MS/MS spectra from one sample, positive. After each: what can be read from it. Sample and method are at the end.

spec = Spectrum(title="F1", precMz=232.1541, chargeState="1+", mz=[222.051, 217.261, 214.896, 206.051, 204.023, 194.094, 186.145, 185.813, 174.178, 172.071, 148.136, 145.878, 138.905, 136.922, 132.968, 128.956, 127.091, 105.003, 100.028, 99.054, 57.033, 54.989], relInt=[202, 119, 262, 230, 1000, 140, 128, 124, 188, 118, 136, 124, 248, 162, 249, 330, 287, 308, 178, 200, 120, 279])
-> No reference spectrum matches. Formula: undetermined. Retention 3568 s.

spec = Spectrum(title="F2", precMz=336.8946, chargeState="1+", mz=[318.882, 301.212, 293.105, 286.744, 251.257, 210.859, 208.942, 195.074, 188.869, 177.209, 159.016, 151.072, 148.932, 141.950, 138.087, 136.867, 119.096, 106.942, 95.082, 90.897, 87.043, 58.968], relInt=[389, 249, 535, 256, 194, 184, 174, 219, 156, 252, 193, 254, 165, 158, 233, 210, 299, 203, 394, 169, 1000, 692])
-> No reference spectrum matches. Formula: undetermined. Precursor loses H2O to 318.882. Retention 3568 s.

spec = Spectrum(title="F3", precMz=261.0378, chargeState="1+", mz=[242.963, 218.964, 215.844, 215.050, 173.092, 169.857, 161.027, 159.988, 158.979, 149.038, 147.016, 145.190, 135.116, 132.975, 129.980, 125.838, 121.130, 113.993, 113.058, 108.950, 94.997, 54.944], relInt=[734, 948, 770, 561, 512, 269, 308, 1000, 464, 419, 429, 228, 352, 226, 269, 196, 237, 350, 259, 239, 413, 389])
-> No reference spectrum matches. Formula: undetermined. Retention 3570 s.

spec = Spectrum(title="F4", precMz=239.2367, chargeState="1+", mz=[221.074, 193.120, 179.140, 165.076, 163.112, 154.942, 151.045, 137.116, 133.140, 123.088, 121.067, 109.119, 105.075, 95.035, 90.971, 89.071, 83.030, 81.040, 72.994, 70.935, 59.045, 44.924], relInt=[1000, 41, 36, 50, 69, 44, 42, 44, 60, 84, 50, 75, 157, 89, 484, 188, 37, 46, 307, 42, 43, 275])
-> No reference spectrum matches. Formula: undetermined. Retention 3571 s.

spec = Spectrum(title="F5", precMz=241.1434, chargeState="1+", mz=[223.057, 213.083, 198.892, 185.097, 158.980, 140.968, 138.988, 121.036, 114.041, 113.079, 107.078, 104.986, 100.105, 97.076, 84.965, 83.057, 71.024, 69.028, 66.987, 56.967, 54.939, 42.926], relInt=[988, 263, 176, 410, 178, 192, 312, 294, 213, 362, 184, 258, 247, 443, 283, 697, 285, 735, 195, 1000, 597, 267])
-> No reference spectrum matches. Formula: undetermined. Retention 3572 s.

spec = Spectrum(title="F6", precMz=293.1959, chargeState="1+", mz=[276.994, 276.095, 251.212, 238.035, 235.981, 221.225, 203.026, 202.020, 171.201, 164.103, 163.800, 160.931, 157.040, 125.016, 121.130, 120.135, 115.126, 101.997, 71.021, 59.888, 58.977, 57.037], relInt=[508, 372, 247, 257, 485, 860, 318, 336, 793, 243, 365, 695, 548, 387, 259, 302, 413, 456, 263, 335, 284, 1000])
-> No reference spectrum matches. Formula: undetermined. Retention 3574 s.

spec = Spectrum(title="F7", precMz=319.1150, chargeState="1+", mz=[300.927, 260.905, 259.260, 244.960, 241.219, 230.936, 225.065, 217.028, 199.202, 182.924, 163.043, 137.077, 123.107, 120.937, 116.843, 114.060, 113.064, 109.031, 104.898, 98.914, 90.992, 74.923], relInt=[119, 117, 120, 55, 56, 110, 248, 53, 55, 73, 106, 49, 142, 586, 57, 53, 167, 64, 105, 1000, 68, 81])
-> Best ion formula, uncertain: C15H20NaO6+. Much of the strong signal is not assigned to this ion. Retention 3574 s.

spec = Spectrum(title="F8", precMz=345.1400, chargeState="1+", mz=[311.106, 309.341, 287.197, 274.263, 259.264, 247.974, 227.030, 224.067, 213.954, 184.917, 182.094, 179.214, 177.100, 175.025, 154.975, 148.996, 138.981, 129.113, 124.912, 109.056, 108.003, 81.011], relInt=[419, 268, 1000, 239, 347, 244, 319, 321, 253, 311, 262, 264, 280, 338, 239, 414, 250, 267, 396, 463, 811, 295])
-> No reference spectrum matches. Formula: undetermined. Retention 3575 s.

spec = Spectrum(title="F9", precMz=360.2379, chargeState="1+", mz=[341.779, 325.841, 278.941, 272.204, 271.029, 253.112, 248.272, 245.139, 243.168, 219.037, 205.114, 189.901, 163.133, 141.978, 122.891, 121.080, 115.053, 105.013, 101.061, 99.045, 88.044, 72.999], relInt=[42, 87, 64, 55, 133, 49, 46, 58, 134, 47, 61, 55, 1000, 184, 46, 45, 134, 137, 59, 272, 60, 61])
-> Best ion formula, uncertain: C18H34NO6+. Retention 3575 s.
Annotated peaks: 163.133 = C8H19O3+ (loss of C10H15NO3); 115.053 = C9H7+

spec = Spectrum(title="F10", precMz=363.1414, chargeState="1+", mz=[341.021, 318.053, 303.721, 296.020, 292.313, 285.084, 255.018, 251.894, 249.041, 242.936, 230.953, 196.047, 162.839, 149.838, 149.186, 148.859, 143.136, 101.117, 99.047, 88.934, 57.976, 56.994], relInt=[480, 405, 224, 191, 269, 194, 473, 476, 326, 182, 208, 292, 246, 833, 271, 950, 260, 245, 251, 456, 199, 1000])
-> Best ion formula, uncertain: C17H24NaO7+. Much of the strong signal is not assigned to this ion. Retention 3575 s.

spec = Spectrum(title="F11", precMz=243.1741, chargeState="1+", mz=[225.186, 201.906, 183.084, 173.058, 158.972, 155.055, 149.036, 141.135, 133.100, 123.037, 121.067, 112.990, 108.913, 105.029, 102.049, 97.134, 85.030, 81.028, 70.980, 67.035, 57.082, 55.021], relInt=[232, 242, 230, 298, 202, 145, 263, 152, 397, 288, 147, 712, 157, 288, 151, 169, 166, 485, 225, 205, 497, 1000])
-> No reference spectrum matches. Formula: undetermined. Retention 3576 s.

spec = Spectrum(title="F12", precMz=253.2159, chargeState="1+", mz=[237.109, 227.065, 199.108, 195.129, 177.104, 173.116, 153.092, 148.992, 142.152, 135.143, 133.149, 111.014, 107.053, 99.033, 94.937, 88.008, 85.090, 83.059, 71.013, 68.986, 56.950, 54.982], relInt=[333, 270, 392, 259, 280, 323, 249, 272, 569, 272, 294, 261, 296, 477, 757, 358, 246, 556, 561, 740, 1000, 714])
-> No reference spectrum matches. Formula: undetermined. Retention 3577 s.

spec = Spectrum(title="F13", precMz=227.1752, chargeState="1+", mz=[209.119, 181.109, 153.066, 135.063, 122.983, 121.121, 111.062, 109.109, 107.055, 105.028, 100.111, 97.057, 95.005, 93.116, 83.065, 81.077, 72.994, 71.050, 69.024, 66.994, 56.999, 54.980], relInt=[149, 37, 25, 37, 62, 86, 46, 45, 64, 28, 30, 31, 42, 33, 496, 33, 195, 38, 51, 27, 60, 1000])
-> Best ion formula, uncertain: C12H23N2O2+. Much of the strong signal is not assigned to this ion. Retention 3578 s.

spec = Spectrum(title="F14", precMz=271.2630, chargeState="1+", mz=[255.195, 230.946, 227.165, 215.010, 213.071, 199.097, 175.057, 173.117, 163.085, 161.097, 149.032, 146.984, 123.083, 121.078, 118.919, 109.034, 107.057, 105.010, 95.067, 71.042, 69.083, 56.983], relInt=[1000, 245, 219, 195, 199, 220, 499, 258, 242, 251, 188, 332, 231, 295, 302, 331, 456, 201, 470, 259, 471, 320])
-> Best ion formula, uncertain: C17H35O2+. Much of the strong signal is not assigned to this ion. Retention 3578 s.

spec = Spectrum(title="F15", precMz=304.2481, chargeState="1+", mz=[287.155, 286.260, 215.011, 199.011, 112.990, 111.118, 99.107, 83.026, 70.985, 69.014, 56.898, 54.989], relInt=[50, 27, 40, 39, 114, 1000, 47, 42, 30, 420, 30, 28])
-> Best ion formula, uncertain: C16H34NO4+. Another ion of the same compound would help confirm this. Retention 3578 s.

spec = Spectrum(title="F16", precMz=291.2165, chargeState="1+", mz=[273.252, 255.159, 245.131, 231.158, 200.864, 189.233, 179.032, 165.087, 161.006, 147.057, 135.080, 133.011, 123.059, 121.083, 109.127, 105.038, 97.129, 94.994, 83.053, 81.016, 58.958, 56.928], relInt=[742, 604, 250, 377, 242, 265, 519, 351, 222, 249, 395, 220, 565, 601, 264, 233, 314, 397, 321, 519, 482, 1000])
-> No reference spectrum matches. Formula: undetermined. Retention 3578 s.

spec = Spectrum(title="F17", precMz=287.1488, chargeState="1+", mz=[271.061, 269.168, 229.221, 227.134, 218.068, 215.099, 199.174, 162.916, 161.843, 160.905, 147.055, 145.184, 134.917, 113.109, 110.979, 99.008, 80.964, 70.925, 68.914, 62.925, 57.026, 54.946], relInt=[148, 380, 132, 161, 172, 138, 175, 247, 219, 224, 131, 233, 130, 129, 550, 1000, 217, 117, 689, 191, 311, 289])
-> Best ion formula, uncertain: C14H23O6+. Much of the strong signal is not assigned to this ion. Retention 3578 s.

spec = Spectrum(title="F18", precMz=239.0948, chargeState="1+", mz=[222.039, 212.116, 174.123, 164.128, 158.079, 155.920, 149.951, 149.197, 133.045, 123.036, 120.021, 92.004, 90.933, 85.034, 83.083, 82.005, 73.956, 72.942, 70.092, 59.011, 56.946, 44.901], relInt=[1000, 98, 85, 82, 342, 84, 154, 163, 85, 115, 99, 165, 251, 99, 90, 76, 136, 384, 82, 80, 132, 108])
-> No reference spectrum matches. Formula: undetermined. Retention 3580 s.

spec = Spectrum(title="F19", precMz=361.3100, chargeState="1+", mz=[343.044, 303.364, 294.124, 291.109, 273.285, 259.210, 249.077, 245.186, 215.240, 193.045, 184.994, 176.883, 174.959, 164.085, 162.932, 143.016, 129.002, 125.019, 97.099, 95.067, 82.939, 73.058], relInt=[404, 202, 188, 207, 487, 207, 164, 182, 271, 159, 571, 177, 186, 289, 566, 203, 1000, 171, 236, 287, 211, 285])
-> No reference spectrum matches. Formula: undetermined. Retention 3581 s.

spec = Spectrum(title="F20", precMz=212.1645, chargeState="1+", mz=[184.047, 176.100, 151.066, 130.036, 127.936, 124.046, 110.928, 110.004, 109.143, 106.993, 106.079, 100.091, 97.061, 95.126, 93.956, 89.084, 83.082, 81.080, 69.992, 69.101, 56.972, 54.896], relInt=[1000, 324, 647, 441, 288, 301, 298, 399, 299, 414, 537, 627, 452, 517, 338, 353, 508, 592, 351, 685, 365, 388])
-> Best ion formula, uncertain: C12H22NO2+. Retention 3581 s.

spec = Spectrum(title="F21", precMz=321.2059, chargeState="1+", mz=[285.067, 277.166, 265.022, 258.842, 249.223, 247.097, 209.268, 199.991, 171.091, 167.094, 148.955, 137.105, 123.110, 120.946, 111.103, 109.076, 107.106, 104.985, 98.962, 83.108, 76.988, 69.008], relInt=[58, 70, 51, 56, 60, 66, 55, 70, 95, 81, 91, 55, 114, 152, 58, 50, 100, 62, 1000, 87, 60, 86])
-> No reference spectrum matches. Formula: undetermined. Retention 3582 s.

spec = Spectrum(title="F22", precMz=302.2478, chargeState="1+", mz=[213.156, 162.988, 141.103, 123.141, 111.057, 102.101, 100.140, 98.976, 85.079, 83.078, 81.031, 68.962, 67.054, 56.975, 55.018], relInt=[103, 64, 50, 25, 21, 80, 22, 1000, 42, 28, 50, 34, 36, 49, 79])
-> Best ion formula, uncertain: C20H32NO+. Much of the strong signal is not assigned to this ion. Retention 3584 s.

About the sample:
Organism: Homo sapiens
Instrument: Orbitrap Eclipse
Method: MS/MS in quadrupole linear ion trap
Material: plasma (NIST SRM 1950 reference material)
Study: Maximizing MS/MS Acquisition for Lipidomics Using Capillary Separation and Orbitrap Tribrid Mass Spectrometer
